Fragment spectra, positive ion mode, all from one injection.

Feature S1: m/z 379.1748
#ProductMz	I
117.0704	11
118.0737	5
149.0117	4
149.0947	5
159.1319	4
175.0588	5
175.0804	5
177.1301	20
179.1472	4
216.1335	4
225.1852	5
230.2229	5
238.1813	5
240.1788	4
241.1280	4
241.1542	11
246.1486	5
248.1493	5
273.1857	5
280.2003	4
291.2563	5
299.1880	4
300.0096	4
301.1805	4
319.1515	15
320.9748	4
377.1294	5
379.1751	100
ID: Tentative composition C20H27O7+. It comes off at 4.5 min.

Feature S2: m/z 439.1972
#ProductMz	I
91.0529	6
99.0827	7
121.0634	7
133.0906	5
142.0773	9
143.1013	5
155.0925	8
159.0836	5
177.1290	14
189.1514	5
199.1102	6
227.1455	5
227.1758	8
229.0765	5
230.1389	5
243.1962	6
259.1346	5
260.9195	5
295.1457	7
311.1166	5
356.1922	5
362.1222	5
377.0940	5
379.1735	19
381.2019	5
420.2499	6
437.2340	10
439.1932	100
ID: Mass differences fit C2H4O2 to 379.1735, C6H12O6 to 259.1346. No formula scored well. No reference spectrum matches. It comes off at 4.5 min.

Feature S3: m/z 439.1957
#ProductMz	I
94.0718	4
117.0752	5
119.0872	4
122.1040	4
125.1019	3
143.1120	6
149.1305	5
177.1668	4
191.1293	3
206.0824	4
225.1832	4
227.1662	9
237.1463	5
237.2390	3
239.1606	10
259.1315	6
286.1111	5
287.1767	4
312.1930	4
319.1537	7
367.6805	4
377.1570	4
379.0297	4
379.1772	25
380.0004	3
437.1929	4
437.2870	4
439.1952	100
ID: Tentative composition C20H32NaO9+. A better scan would help confirm this. It comes off at 4.5 min.

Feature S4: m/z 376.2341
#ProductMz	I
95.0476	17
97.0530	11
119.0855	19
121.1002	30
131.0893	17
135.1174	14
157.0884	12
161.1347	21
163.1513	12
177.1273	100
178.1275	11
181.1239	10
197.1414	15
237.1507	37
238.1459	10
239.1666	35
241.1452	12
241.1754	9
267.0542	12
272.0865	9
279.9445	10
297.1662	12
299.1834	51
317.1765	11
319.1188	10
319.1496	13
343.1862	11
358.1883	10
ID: Tentative composition C18H34NO7+. A better scan would help confirm this. It comes off at 4.5 min.
Peak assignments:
- 119.0855 = C9H11+
- 121.1002 = C9H13+
- 135.1174 = C10H15+
- 157.0884 = C11H11N+•
- 177.1273 = C12H17O+
- 239.1666 = C17H21N+•
- 241.1452 = C16H19NO+•
- 299.1834 = C16H27O5+ (loss of C2H7NO2)

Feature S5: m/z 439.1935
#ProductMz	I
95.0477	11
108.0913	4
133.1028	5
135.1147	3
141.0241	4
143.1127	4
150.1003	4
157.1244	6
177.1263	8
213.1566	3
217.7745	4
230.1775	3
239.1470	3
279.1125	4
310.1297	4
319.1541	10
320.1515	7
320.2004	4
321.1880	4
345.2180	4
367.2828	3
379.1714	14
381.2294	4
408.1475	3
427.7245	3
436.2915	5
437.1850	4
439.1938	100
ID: The ion is C20H32NaO9+. A better scan would help confirm this. It comes off at 4.6 min.

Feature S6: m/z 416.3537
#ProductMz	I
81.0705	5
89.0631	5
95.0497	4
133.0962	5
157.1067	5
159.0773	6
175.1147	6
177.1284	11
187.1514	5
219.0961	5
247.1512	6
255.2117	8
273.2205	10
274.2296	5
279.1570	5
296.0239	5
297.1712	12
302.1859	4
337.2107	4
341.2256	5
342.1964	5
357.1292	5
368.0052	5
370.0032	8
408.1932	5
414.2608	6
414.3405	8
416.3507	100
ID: Tentative composition C27H46NO2+. It comes off at 4.6 min.

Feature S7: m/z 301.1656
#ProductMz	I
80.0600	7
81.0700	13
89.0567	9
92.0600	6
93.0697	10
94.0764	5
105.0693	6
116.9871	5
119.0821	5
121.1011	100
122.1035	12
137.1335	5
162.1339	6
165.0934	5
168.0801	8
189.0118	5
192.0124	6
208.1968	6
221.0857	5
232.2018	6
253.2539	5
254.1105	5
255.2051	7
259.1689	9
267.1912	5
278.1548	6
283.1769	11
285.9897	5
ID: Tentative composition C15H25O6+. It comes off at 4.6 min.
Peak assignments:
- 81.0700 = C6H9+
- 93.0697 = C7H9+
- 105.0693 = C8H9+
- 121.1011 = C9H13+

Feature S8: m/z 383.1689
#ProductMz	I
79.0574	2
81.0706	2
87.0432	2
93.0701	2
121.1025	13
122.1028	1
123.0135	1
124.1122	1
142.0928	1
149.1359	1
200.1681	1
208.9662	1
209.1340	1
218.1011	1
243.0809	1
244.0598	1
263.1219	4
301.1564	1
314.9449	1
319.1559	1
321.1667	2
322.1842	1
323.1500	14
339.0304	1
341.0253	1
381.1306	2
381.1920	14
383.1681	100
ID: Tentative composition C17H28NaO8+. A better scan would help confirm this. It comes off at 4.6 min.

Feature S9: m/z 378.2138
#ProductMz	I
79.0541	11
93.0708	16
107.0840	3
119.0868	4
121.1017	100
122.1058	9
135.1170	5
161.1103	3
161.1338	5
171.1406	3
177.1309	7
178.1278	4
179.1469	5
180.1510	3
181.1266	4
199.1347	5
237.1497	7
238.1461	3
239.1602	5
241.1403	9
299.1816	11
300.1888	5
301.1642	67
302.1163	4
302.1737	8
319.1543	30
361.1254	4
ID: Tentative composition C17H32NO8+. A better scan would help confirm this. It comes off at 4.6 min.
Peak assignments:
- 79.0541 = C6H7+
- 121.1017 = C9H13+
- 135.1170 = C10H15+
- 301.1642 = C15H25O6+ (loss of C2H7NO2)

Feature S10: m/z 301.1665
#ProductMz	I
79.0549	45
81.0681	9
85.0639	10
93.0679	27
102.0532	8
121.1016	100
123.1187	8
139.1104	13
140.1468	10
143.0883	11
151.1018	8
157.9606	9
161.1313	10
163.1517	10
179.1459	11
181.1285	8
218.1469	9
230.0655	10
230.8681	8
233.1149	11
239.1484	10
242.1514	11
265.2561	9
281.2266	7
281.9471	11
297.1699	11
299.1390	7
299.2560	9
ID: The ion is C15H25O6+. A better scan would help confirm this. It comes off at 4.6 min.
Peak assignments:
- 79.0549 = C6H7+
- 85.0639 = C5H9O+
- 121.1016 = C9H13+
- 161.1313 = C12H17+

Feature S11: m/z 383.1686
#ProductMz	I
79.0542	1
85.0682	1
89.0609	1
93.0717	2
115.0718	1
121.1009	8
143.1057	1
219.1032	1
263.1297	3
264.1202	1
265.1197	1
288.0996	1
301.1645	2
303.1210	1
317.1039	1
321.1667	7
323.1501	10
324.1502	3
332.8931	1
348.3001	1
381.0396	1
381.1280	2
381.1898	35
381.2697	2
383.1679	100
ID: Tentative composition C17H28NaO8+. A better scan would help confirm this. It comes off at 4.6 min.

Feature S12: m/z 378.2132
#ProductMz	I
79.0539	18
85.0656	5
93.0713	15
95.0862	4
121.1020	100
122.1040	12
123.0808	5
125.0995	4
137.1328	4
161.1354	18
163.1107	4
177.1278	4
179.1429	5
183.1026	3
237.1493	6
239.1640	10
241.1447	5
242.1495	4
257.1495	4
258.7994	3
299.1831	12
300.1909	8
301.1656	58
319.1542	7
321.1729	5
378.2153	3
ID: Likely formula C17H28O8 ([M+NH4]+, ion C17H32NO8+). It comes off at 4.6 min.

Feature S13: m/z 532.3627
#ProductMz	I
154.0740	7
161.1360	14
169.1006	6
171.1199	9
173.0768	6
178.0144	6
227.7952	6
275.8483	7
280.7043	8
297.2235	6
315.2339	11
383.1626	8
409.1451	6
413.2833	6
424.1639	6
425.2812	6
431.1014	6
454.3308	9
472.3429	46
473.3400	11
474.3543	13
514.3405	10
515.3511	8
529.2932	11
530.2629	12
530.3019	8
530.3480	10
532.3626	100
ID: Tentative composition C31H50NO6+. It comes off at 4.6 min.

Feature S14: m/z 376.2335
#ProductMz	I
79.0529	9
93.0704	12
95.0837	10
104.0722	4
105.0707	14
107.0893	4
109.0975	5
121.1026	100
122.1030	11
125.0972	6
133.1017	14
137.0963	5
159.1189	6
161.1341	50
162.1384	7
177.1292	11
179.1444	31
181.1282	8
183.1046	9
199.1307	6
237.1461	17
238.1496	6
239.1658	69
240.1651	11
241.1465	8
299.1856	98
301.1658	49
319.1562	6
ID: The ion is C18H34NO7+. A better scan would help confirm this. It comes off at 4.6 min.

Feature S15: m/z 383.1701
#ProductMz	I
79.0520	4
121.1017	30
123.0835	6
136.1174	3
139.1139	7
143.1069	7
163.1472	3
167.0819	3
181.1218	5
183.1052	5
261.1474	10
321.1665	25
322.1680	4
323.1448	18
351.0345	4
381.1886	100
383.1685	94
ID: Likely formula C17H28O8 ([M+Na]+, ion C17H28NaO8+). It comes off at 4.6 min.

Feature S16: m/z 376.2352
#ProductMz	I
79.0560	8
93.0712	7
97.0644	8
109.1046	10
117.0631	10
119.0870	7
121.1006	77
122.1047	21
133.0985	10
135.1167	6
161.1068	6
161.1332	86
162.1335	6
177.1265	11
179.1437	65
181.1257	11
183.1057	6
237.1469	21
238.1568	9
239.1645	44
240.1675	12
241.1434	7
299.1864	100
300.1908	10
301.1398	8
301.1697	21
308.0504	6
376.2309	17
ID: Likely formula C18H30O7 ([M+NH4]+, ion C18H34NO7+). A better scan would help confirm this. It comes off at 4.6 min.
Peak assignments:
- 97.0644 = C6H9O+
- 121.1006 = C9H13+
- 135.1167 = C10H15+
- 177.1265 = C12H17O+
- 179.1437 = C12H19O+
- 239.1645 = C14H23O3+
- 241.1434 = C13H21O4+
- 299.1864 = C16H27O5+ (loss of C2H7NO2)
- 376.2309 = precursor

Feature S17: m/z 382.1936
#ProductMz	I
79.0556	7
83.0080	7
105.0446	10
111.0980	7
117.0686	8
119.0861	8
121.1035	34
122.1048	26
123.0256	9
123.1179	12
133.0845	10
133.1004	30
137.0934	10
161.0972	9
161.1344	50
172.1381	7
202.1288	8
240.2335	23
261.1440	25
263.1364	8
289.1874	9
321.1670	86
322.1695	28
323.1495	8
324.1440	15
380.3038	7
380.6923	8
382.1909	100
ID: Low-mass fragments fit 119.0861 C9H11+, 105.0446 C6H5N2+. No formula scored well. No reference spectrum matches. It comes off at 4.7 min.

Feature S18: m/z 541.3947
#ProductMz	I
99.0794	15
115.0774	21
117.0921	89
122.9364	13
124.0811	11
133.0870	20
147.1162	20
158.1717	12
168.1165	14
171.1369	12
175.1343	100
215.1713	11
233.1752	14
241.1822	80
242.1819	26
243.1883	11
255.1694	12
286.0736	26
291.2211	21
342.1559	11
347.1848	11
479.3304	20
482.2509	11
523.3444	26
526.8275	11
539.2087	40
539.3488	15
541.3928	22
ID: The ion is C27H57O10+. It comes off at 4.7 min.

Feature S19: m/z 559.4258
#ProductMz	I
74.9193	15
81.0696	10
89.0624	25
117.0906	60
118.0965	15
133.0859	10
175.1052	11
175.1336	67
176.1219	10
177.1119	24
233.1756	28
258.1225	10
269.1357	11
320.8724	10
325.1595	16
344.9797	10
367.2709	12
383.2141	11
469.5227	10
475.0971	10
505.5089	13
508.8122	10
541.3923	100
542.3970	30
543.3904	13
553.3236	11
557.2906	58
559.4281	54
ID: Low-mass fragments fit 81.0696 C6H9+. No formula scored well. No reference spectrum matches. It comes off at 4.7 min.

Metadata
Source: Homo sapiens
Instrument: maXis impact HD
Run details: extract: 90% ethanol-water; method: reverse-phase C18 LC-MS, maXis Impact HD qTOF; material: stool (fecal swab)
Data set: American Gut Phase 1 - Metabolomics
Accession: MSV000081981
